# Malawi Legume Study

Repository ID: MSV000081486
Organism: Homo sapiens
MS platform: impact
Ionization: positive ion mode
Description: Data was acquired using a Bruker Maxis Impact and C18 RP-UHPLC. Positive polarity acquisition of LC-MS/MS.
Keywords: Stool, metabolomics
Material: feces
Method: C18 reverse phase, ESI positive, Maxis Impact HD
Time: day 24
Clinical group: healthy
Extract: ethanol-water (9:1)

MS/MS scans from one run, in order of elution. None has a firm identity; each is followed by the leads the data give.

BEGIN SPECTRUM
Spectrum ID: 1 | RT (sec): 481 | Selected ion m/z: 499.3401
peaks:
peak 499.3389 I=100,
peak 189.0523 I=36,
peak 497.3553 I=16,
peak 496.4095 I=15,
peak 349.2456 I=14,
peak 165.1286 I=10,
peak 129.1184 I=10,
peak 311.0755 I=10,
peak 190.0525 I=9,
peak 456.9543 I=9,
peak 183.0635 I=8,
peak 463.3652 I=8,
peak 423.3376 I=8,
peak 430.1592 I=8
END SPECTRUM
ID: Precursor loses HCl to 463.3652. By mass alone: 165.1286 C11H17O+.

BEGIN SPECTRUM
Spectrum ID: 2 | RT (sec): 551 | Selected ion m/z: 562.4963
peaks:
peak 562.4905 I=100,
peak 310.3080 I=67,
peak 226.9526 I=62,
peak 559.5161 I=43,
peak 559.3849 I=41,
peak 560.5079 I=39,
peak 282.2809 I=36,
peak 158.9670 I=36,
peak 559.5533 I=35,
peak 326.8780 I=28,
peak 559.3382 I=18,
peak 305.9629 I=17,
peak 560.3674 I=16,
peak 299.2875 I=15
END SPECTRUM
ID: Not annotated.

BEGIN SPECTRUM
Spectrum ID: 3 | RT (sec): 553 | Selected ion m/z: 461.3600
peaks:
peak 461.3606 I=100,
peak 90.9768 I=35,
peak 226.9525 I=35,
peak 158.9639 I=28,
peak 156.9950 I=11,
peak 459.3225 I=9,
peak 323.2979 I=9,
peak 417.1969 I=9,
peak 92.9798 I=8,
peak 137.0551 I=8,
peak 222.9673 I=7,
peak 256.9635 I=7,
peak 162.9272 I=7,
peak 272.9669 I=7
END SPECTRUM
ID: Best ion formula, uncertain: C29H49O4+. This scan alone may not settle the call. Much of the strong signal is not assigned to this ion.
